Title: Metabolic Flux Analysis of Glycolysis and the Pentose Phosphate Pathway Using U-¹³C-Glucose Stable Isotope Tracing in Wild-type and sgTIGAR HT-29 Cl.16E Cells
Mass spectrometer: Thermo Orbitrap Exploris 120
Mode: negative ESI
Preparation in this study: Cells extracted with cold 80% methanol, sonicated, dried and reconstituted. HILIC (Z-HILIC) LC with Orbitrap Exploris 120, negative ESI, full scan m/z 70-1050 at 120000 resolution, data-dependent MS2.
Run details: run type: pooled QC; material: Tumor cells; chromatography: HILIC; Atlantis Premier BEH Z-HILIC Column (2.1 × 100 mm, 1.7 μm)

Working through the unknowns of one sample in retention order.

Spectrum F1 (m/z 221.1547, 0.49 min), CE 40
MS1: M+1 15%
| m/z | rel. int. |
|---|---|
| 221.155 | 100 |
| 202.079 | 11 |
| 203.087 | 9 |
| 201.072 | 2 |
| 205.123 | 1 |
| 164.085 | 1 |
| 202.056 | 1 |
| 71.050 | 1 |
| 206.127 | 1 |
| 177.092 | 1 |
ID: Ion formula probably C14H21O2-. May be an in-source fragment.

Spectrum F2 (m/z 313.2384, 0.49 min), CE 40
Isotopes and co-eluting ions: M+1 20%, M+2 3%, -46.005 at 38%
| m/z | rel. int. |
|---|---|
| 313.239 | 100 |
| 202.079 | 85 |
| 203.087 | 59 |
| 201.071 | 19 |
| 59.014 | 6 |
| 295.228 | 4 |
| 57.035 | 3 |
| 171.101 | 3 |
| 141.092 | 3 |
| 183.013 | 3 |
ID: Ion formula probably C18H33O4-. Much of the strong signal is not assigned to this ion.

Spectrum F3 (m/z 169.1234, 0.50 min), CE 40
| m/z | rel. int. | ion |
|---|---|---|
| 169.123 | 100 | C10H17O2- (precursor) |
| 59.014 | 3 | C2H3O2- |
| 125.097 | 3 | C8H13O- (C2H4O lost) |
| 157.907 | 2 |  |
| 51.047 | 2 |  |
ID: Ion C10H17O2-, likely [M-H]- of C10H18O2; structure open. Estimated probability 0.84. The spectrum may be mixed.
